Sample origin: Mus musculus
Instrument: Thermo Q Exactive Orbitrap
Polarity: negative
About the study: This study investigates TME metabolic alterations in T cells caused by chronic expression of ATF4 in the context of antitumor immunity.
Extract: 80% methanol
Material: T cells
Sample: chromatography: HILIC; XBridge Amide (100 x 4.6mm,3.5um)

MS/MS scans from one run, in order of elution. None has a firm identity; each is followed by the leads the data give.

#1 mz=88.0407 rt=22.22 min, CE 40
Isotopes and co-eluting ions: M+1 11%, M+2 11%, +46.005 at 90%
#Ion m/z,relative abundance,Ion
59.0136,11,C2H3O2- (loss of CH3N)
71.0140,29,C3H3O2- (loss of NH3)
88.0407,100,precursor
Assignment: Tentatively Alanine, CC(N)C(=O)O or a related isomer (C3H7NO2, [M-H]-).
Ranked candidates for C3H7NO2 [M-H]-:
- Alanine, CC(N)C(=O)O (0.41)
- beta-Alanine, NCCC(=O)O (0.06)
- other (0.53)

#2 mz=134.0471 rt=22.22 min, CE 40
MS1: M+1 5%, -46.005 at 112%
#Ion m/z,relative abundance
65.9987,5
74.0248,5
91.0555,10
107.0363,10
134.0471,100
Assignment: Tentative composition C5H4N5-.

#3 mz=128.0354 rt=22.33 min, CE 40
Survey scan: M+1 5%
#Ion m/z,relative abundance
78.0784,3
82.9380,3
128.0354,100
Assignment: Tentative composition C5H6NO3-. A better scan would help confirm this.
